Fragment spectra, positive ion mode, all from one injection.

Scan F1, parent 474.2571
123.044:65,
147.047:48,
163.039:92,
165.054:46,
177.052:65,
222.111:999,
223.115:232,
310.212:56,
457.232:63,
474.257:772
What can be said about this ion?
[M+H]+ of C25H35N3O6, probably Di-dihydrocaffeoyl spermidine, O=C(CCc1ccc(O)c(O)c1)NCCCCNCCCNC(=O)CCc1ccc(O)c(O)c1. Retention 2.3 min.
Chance of each structure for C25H35N3O6 [M+H]+: 0.77 Di-dihydrocaffeoyl spermidine, O=C(CCc1ccc(O)c(O)c1)NCCCCNCCCNC(=O)CCc1ccc(O)c(O)c1; 0.06 NCCCCN(CCCNC(=O)CCc1ccc(O)c(O)c1)C(=O)CCc1ccc(O)c(O)c1; 0.03 NCCCNCCCCN(C(=O)CCc1ccc(O)c(O)c1)C(=O)CCc1ccc(O)c(O)c1; 0.03 NCCCN(CCCCNC(=O)CCc1ccc(O)c(O)c1)C(=O)CCc1ccc(O)c(O)c1; 0.11 something else
Peaks: 474.257 = precursor; 457.232 = C25H33N2O6+ loss of NH3; 310.212 = C16H28N3O3+ loss of C9H8O3; 222.111 = C12H16NO3+ (piece *CCCNC(=O)CCc1ccc(O)c(O)c1); 177.052 = C5H9N2O5+; 165.054 = C9H9O3+ (piece *C(=O)CCc1ccc(O)c(O)c1); 163.039 = C9H7O3+; 123.044 = C7H7O2+ (piece *Cc1ccc(O)c(O)c1)

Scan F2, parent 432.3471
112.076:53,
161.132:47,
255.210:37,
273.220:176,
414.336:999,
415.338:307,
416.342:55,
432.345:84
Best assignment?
[M+H]+ of C27H45NO3; a weak lead is CC1CNC2C(C)C3C(CC4C5CCC6CC(O)CCC6(C)C5CCC43C)OC2(O)C1 or something close to it. Retention 3.0 min.
Chance of each structure for C27H45NO3 [M+H]+: 0.35 CC1CNC2C(C)C3C(CC4C5CCC6CC(O)CCC6(C)C5CCC43C)OC2(O)C1; 0.06 CC1CNC2(CC1O)OC1CC3C4CCC5CC(O)CCC5(C)C4CCC3(C)C1C2C; 0.03 Peimine, CC1CCC2N(C1)CC1C3CC4C(CC(O)C5CC(O)CCC54C)C3CCC1C2(C)O; 0.56 something else
Peaks: 432.345 = precursor; 414.336 = C27H44NO2+ loss of H2O; 273.220 = C19H29O+ loss of C8H17NO2; 161.132 = C12H17+; 112.076 = C6H10NO+

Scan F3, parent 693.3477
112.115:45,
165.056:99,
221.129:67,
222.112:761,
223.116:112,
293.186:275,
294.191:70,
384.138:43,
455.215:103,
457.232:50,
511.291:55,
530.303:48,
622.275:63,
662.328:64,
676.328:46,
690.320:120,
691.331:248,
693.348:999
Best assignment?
[M+H]+ of C37H48N4O9, probably O=C(C=Cc1ccc(O)c(O)c1)NCCCN(CCCCNCCCNC(=O)CCc1ccc(O)c(O)c1)C(=O)CCc1ccc(O)c(O)c1. Retention 2.5 min.
Chance of each structure for C37H48N4O9 [M+H]+: 0.73 O=C(C=Cc1ccc(O)c(O)c1)NCCCN(CCCCNCCCNC(=O)CCc1ccc(O)c(O)c1)C(=O)CCc1ccc(O)c(O)c1; 0.27 something else
Peaks: 693.348 = precursor; 676.328 = C37H46N3O9+ loss of NH3; 622.275 = C33H40N3O9+ loss of C4H9N; 530.303 = C32H40N3O4+ loss of C5H9NO5; 293.186 = C16H25N2O3+ (piece *CCCCNCCCNC(=O)CCc1ccc(O)c(O)c1); 222.112 = C12H16NO3+; 221.129 = C12H17N2O2+; 165.056 = C9H9O3+

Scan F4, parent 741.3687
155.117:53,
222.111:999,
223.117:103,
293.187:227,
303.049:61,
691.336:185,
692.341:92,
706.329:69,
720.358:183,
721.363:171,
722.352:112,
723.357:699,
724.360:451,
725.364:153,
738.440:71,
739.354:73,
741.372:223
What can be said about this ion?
Neutral losses: H2O to 723.357, HF to 721.363. Formula candidates: C42H50FN4O7+ (score 0.42, explains 90%). Retention 3.0 min.

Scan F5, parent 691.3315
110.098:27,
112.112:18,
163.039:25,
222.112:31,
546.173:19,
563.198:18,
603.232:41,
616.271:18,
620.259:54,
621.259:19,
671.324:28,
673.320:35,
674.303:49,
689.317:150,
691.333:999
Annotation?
Neutral losses: NH3 to 674.303, H2O to 673.320, HF to 671.324. Small ions: 112.112 C7H14N+. Retention 2.0 min.

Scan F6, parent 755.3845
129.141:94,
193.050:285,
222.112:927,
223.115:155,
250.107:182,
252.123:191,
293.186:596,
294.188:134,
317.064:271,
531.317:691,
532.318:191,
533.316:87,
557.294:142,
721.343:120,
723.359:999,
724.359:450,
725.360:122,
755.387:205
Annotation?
Neutral losses: CH4O to 723.359. Retention 2.8 min.

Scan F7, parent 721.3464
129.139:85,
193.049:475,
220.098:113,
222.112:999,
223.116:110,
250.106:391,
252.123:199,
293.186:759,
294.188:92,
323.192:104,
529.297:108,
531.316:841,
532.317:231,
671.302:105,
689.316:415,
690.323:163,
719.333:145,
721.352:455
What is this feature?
Small ions: 129.139 C7H17N2+. Retention 2.9 min.

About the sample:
Sample origin: Solanum lycopersicum
Mass spectrometer: maXis
Method: maXis QTOF, C18, positive mode
Material: petiole
Data set: 3D Nightshade MaXis
Repository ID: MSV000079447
